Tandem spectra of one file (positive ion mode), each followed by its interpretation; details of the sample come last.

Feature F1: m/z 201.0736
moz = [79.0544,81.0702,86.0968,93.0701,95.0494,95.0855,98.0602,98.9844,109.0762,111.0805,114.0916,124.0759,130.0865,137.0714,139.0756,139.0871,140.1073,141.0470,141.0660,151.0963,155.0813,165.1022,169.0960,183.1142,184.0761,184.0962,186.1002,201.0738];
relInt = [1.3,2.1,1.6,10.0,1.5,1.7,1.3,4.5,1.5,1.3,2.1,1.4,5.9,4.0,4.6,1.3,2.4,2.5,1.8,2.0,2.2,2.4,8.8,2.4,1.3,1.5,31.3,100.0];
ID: Ion formula probably C7H14NaO5+. The call may need more than this one scan. tR 0.7 min.

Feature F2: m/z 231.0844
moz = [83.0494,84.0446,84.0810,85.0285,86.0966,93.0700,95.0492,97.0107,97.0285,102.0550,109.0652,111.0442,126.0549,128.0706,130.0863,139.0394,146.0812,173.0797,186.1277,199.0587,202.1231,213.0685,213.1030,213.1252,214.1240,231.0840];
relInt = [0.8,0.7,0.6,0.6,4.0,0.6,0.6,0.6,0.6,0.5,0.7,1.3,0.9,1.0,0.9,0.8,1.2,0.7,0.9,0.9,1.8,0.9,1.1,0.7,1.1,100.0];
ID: Precursor loses CH4O to 199.0587. Small ions: 128.0706 C6H10NO2+, 126.0549 C6H8NO2+, 95.0492 C6H7O+, 93.0700 C7H9+, 84.0446 C4H6NO+. Commonly read as 84.0446 (glutamate or glutamine fragment), though other structures fit. No confident formula. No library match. tR 0.7 min.

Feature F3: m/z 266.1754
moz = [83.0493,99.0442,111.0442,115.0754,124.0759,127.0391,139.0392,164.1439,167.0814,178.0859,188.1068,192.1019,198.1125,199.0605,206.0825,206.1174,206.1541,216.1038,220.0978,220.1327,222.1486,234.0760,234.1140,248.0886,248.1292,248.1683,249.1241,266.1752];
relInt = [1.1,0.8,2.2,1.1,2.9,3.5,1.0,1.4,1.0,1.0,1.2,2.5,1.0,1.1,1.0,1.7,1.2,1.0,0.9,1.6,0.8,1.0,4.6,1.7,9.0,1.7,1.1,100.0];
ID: Precursor loses C2H6O to 220.1327, C2H4O2 to 206.1541, C5H8 to 198.1125. Ion formula probably C15H24NO3+. tR 0.7 min.

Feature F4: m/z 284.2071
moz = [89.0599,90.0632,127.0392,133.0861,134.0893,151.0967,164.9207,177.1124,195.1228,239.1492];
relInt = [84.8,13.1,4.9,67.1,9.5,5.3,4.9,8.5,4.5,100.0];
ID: Precursor loses C2H7N to 239.1492. Tentatively 3,6,9,12,15-Pentaoxaheptadecan-1-ol, CCOCCOCCOCCOCCOCCO (C12H26O6, [M+NH4]+). tR 0.7 min.
Possible structures for C12H26O6 [M+NH4]+ (probability): 3,6,9,12,15-Pentaoxaheptadecan-1-ol, CCOCCOCCOCCOCCOCCO, p=0.54; not listed, p=0.46

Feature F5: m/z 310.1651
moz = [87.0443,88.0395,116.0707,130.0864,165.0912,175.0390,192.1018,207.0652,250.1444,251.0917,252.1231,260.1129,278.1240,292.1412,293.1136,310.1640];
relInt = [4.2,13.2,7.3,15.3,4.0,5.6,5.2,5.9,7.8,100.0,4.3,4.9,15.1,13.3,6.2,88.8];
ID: Precursor loses C3H9N to 251.0917. Likely Sinapine, COc1cc(C=CC(=O)OCC[N+](C)(C)C)cc(OC)c1O (C16H24NO5, [M]+). tR 0.7 min.
Possible structures for C16H24NO5 [M]+ (probability): Sinapine, COc1cc(C=CC(=O)OCC[N+](C)(C)C)cc(OC)c1O, p=0.78; COc1cc(C=CC(=O)OCC[N+](C)(C)C)c(OC)cc1O, p=0.12; not listed, p=0.10

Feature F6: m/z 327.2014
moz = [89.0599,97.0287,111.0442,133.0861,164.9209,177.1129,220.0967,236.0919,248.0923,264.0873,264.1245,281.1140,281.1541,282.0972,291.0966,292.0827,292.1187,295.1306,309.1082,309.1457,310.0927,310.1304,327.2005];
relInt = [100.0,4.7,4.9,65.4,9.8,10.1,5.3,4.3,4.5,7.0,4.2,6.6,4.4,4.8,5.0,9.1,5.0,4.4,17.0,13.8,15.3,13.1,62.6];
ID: Best structure, with high confidence: heptaethylene glycol, OCCOCCOCCOCCOCCOCCOCCO (C14H30O8, [M+H]+). This scan alone may not settle the call. tR 0.7 min.
Possible structures for C14H30O8 [M+H]+ (probability): heptaethylene glycol, OCCOCCOCCOCCOCCOCCOCCO, p=0.92; not listed, p=0.08

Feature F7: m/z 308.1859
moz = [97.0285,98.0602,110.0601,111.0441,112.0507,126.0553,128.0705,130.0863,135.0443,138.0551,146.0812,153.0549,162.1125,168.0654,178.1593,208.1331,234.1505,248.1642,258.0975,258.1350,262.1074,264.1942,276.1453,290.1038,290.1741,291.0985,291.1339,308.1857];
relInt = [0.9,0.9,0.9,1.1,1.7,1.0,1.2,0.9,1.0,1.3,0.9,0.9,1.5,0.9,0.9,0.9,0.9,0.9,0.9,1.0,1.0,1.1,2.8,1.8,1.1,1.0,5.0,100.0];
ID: Precursor loses C2H4O2 to 248.1642. Ion formula probably C17H26NO4+. This scan alone may not settle the call. tR 0.7 min.

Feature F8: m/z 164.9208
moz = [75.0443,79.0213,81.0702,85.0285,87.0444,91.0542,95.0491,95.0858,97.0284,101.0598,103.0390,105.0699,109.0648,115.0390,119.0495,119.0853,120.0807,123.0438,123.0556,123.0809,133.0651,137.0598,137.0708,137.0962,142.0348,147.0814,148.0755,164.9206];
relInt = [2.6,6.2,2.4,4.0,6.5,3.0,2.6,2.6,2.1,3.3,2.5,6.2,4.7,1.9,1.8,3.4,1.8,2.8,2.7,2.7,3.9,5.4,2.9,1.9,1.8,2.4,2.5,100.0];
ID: No confident formula. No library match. tR 0.8 min.

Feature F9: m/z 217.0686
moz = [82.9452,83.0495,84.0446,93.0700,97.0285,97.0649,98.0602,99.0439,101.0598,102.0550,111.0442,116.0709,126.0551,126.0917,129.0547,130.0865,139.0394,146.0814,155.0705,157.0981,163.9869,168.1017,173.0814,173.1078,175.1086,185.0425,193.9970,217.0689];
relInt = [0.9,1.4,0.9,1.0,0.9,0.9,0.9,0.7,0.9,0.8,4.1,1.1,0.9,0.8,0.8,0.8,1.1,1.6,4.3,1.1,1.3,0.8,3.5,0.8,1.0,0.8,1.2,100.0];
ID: Precursor loses CH4O to 185.0425. Ion formula probably C7H14NaO6+. This scan alone may not settle the call. tR 0.8 min.

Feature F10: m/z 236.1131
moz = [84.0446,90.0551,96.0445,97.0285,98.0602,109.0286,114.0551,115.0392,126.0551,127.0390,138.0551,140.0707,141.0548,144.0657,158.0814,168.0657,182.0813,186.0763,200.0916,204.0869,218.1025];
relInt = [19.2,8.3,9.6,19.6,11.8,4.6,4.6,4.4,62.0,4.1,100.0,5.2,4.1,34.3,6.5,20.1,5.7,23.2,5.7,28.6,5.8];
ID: Precursor loses CH4O to 204.0869. [M+H]+ of C9H17NO6; probably Methyl 2-acetamido-2-deoxy-glucopyranoside, COC1OC(CO)C(O)C(O)C1NC(C)=O or a near isomer. tR 0.8 min.

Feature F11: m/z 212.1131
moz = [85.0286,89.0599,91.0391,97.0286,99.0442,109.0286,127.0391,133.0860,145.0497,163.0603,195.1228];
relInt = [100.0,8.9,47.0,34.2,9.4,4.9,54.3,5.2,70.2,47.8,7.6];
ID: [M+NH4]+ of C7H14O6; a weak lead is Methyl beta-galactoside, COC1OC(CO)C(O)C(O)C1O or something close to it. tR 0.8 min.
Possible structures for C7H14O6 [M+NH4]+ (probability): Methyl beta-galactoside, COC1OC(CO)C(O)C(O)C1O, p=0.51; 1-(5-hydroxy-4-methoxy-1,3-dioxan-2-yl)ethane-1,2-diol, COC1OC(C(O)CO)OCC1O, p=0.11; not listed, p=0.38

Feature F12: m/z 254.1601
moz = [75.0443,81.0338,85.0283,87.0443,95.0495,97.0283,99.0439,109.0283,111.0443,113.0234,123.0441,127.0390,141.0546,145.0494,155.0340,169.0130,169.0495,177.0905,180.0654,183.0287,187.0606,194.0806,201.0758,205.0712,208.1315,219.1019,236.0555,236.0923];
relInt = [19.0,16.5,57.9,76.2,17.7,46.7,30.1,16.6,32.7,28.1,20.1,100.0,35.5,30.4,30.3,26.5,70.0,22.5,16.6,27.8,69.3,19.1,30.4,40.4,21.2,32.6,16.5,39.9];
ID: Ion formula probably C10H24NO6+. The call may need more than this one scan. tR 0.8 min.
Possible structures for C10H20O6 [M+NH4]+ (probability): 2-[2-(2-methoxyethoxy)ethoxy]ethyl 2-methoxyacetate, COCCOCCOCCOC(=O)COC, p=0.10; methyl 2-[2-[2-(2-methoxyethoxy)ethoxy]ethoxy]acetate, COCCOCCOCCOCC(=O)OC, p=0.08; COCCOCCOCCOC(=O)C(C)O (in silico), p=0.08; not listed, p=0.74

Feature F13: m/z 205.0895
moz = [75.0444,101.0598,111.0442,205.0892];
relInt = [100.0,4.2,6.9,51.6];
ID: Small ions: 75.0444 C3H7O2+. Ranked ion formulas (unconfirmed): C9H17O3S+, score 0.89. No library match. tR 1.0 min.

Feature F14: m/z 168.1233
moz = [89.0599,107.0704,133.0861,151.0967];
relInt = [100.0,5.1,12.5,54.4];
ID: Precursor loses NH3 to 151.0967, H2O + NH3 to 133.0861. Likely Triethylene glycol, OCCOCCOCCO (C6H14O4, [M+NH4]+). tR 1.0 min.
Possible structures for C6H14O4 [M+NH4]+ (probability): Triethylene glycol, OCCOCCOCCO, p=0.81; not listed, p=0.19

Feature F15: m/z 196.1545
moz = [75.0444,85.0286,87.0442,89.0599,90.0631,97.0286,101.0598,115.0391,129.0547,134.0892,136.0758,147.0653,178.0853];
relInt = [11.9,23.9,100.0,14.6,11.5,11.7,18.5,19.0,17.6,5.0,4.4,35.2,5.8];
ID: Ion C8H22NO4+, likely [M+NH4]+ of C8H18O4; structure open. tR 1.1 min.

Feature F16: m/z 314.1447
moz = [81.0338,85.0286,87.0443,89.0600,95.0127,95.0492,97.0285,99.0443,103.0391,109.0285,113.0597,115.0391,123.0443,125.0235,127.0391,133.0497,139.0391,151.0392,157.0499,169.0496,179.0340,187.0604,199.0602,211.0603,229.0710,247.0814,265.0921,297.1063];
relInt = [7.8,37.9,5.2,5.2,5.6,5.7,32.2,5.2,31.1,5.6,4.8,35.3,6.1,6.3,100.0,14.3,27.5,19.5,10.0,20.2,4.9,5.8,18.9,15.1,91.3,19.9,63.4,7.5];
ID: [M+NH4]+ of C11H20O9; a weak lead is COC(=O)C1(OC)CC(O)C(O)C(C(O)C(O)CO)O1 or something close to it. tR 1.1 min.
Possible structures for C11H20O9 [M+NH4]+ (probability): COC(=O)C1(OC)CC(O)C(O)C(C(O)C(O)CO)O1, p=0.20; not listed, p=0.80

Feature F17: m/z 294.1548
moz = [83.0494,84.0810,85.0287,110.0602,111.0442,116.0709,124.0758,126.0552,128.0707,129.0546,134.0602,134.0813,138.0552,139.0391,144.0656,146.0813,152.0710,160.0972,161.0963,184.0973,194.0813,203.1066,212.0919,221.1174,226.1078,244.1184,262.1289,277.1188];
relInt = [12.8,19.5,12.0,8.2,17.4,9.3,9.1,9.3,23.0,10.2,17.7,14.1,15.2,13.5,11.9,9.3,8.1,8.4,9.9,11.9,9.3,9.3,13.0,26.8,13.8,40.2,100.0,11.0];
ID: Precursor loses CH4O to 262.1289. Ion C12H24NO7+, likely [M+H]+ of C12H23NO7; structure open. tR 1.1 min.

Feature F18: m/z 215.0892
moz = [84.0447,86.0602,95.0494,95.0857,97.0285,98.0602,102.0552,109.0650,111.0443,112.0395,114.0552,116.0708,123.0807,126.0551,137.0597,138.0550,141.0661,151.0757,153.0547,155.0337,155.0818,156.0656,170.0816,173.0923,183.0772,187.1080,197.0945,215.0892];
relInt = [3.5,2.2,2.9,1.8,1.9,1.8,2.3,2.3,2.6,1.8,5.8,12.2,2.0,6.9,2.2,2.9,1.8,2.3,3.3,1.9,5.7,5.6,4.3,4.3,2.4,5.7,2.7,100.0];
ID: Ion formula probably C8H16NaO5+. This scan alone may not settle the call. tR 1.1 min.

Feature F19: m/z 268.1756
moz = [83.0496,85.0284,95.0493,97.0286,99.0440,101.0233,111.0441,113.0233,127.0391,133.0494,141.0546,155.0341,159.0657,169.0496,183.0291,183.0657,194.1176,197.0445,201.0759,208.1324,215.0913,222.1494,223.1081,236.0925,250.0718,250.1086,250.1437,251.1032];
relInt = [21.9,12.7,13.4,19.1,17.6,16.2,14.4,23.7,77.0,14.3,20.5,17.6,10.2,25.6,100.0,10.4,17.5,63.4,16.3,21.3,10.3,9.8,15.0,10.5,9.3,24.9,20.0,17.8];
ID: Ion formula probably C11H26NO6+. The call may need more than this one scan. tR 1.2 min.

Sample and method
Source given for the study: Ocean Environmental Samples
Instrument: Q Exactive
Method: Q Exactive LC-MS
Title: 220420 PlumesBlooms EnvMetabOrbi
